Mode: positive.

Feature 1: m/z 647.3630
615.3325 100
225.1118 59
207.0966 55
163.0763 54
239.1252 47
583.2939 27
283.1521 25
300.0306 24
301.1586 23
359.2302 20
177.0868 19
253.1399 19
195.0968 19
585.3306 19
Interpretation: Ion C24H47N12O9+, likely [M+H]+ of C24H46N12O9; structure open. A better scan would help confirm this. Estimated probability 0.85. Elutes at 4.4 min.
Possible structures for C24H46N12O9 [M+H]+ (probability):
  0.45 COCN(COC)c1nc(NCOCNc2nc(N(COC)COC)nc(N(COC)COC)n2)nc(N(COC)COC)n1
  0.55 something else
Peaks:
  m/z 615.3325 C23H43N12O8+ (loss of CH4O)
  m/z 585.3306 C23H43N11O7+•
  m/z 583.2939 C23H39N10O8+ (loss of CH8N2O)
  m/z 207.0966 C7H15N2O5+
  m/z 195.0968 C6H15N2O5+
  m/z 177.0868 C6H13N2O4+
  m/z 163.0763 C10H11O2+

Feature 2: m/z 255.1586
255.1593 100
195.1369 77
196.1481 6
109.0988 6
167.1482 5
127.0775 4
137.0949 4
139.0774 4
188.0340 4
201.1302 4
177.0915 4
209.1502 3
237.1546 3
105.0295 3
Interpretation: Ion C14H23O4+, likely [M+H]+ of C14H22O4; structure open. A better scan would help confirm this. Estimated probability 0.84. Elutes at 4.4 min.
Peaks:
  m/z 255.1593 precursor
  m/z 195.1369 C12H19O2+ (loss of C2H4O2)
  m/z 177.0915 C11H13O2+ (loss of C3H10O2)
  m/z 137.0949 C9H13O+

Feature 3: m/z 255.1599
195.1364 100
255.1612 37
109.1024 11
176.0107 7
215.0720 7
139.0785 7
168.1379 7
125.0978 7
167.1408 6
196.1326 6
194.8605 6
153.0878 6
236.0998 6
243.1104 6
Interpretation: Ion C14H23O4+, likely [M+H]+ of C14H22O4; structure open. A better scan would help confirm this. Estimated probability 0.85. Elutes at 4.5 min.
Peaks:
  m/z 255.1612 precursor
  m/z 195.1364 C12H19O2+ (loss of C2H4O2)

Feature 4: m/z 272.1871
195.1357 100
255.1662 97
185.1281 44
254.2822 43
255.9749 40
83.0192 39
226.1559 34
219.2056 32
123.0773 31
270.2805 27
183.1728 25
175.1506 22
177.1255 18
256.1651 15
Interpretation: Best ion formula, uncertain: C14H26NO4+. A better scan would help confirm this. Some main peaks are unassigned, so the spectrum may be mixed. Elutes at 4.5 min.

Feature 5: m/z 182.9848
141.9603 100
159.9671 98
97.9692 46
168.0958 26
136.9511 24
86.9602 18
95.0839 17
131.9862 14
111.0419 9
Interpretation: Reads as iron adduct ion (FeC5H7N2O2+). Estimated probability 0.70. Elutes at 4.5 min.

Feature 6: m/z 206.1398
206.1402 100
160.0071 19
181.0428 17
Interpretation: Best ion formula, uncertain: C9H20NO4+. A better scan would help confirm this. Elutes at 4.5 min.

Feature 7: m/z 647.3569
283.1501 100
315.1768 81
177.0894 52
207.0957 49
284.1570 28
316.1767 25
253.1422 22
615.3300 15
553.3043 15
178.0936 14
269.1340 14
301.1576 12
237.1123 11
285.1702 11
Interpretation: Tentatively COCN(COC)c1nc(NCOCNc2nc(N(COC)COC)nc(N(COC)COC)n2)nc(N(COC)COC)n1 (C24H46N12O9, [M+H]+). Estimated probability 0.53. Elutes at 4.5 min.
Possible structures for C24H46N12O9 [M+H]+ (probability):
  0.53 COCN(COC)c1nc(NCOCNc2nc(N(COC)COC)nc(N(COC)COC)n2)nc(N(COC)COC)n1
  0.47 something else
Peaks:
  m/z 615.3300 C23H43N12O8+ (loss of CH4O)
  m/z 553.3043 C19H41N10O9+ (loss of C5H6N2)

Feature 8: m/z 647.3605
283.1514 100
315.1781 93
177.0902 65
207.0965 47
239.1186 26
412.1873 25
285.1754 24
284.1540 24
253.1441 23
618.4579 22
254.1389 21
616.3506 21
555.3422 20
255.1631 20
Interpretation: Tentatively COCN(COC)c1nc(NCOCNc2nc(N(COC)COC)nc(N(COC)COC)n2)nc(N(COC)COC)n1 (C24H46N12O9, [M+H]+). A better scan would help confirm this. Estimated probability 0.52. Elutes at 4.5 min.
Possible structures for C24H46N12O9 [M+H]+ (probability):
  0.52 COCN(COC)c1nc(NCOCNc2nc(N(COC)COC)nc(N(COC)COC)n2)nc(N(COC)COC)n1
  0.48 something else
Peaks:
  m/z 239.1186 C15H15N2O+
  m/z 207.0965 C7H15N2O5+
  m/z 177.0902 C11H13O2+

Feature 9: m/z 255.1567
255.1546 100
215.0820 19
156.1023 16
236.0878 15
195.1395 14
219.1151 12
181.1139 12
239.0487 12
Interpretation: Best ion formula, uncertain: C12H24NaO4+. A better scan would help confirm this. Elutes at 4.5 min.

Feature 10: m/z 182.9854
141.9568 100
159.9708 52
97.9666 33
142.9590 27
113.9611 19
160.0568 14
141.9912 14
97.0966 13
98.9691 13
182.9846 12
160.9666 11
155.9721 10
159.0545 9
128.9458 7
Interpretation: Reads as iron adduct ion (FeC5H7N2O2+). Estimated probability 0.70. Elutes at 4.6 min.

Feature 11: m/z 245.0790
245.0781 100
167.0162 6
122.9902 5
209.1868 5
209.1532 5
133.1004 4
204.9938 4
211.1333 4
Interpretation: Best ion formula, uncertain: C12H14NaO4+. A better scan would help confirm this. Elutes at 4.6 min.

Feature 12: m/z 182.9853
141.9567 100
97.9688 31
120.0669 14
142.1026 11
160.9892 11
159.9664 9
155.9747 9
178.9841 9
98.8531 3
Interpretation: Reads as iron adduct ion (FeC5H7N2O2+). Estimated probability 0.70. Elutes at 4.6 min.

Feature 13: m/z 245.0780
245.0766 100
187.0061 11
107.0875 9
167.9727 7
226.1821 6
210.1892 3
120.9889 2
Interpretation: Best ion formula, uncertain: C12H14NaO4+. A better scan would help confirm this. Elutes at 4.6 min.

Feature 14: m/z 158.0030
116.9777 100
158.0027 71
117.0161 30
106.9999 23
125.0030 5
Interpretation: Likely inorganic or metal-containing ion. A better scan would help confirm this. Estimated probability 0.53. Elutes at 4.6 min.

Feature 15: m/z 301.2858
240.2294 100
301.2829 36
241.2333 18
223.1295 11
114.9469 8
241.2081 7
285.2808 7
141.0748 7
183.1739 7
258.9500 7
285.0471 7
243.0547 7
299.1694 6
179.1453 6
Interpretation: Composition C17H37N2O2+; not identified further. A better scan would help confirm this. Some main peaks are unassigned, so the spectrum may be mixed. Elutes at 4.6 min.

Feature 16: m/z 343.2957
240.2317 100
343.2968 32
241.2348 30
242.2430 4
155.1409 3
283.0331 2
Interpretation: Composition C19H39N2O3+; not identified further. A better scan would help confirm this. Estimated probability 0.97. Elutes at 4.7 min.
Peaks:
  m/z 343.2968 precursor
  m/z 240.2317 C15H30NO+

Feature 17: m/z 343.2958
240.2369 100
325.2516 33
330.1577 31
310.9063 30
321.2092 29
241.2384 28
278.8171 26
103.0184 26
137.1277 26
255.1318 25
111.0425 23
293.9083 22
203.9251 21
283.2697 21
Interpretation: Composition C19H39N2O3+; not identified further. Some main peaks are unassigned, so the spectrum may be mixed. Elutes at 4.8 min.

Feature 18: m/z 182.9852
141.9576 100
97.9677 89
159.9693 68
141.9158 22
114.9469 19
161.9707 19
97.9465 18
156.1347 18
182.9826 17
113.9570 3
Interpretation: Reads as iron adduct ion (FeC5H7N2O2+). Estimated probability 0.70. Elutes at 4.8 min.

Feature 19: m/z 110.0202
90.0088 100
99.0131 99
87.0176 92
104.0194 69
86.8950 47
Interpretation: Reads as magnesium adduct ion (MgC2H7O2Na+). A better scan would help confirm this. Estimated probability 0.73. Elutes at 5.0 min.

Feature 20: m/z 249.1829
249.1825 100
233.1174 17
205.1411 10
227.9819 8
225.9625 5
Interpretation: Best ion formula, uncertain: C14H26NaO2+. This ion alone may not settle the call. Elutes at 5.1 min.

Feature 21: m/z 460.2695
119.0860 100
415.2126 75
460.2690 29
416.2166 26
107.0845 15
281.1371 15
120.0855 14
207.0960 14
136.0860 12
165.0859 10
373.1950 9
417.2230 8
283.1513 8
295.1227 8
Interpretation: Best ion formula, uncertain: C27H34N5O2+. A better scan would help confirm this. Estimated probability 0.68. Elutes at 5.1 min.
Peaks:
  m/z 460.2690 precursor
  m/z 415.2126 C25H27N4O2+ (loss of C2H7N)
  m/z 136.0860 C7H10N3+
  m/z 119.0860 C9H11+
  m/z 107.0845 C8H11+

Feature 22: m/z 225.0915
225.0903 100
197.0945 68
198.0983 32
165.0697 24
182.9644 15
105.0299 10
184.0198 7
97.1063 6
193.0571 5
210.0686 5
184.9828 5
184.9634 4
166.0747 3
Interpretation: Composition C15H13O2+; not identified further. Elutes at 5.2 min.

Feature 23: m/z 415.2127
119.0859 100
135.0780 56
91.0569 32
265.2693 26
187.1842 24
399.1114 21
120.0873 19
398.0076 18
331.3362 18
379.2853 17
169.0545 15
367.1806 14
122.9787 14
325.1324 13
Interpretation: Best ion formula, uncertain: C24H31O6+. Some main peaks are unassigned, so the spectrum may be mixed. Elutes at 5.2 min.

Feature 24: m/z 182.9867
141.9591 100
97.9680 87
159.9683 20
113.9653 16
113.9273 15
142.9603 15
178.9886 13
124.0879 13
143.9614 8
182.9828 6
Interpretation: Likely inorganic or metal-containing ion. Estimated probability 0.80. Elutes at 5.3 min.

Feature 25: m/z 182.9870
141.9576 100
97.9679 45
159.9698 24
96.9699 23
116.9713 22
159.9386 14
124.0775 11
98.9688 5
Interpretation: Reads as iron adduct ion (FeC5H7N2O2+). Estimated probability 0.70. Elutes at 5.3 min.

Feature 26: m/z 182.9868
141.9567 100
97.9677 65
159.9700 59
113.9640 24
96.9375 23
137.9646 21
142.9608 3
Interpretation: Likely inorganic or metal-containing ion. Estimated probability 0.80. Elutes at 5.3 min.

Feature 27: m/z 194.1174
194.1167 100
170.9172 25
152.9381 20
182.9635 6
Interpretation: Best ion formula, uncertain: C11H16NO2+. A better scan would help confirm this. Elutes at 5.4 min.

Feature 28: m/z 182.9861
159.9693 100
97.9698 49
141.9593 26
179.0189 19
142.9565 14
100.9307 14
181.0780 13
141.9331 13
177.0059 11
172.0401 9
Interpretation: Likely inorganic or metal-containing ion. Estimated probability 0.80. Elutes at 5.4 min.

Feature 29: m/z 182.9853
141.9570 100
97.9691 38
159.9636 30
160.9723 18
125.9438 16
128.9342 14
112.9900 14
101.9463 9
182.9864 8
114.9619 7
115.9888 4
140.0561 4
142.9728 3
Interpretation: Likely inorganic or metal-containing ion. A better scan would help confirm this. Estimated probability 0.78. Elutes at 5.5 min.

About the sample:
Organism: Homo sapiens
Mass spectrometer: maXis
Clinical group: severe dental caries
Material: saliva
Extract: methanol-water (4:1)
Dentition stage: Mixed
Method: C18 reverse phase, ESI positive, maXis
Dataset: Children Saliva
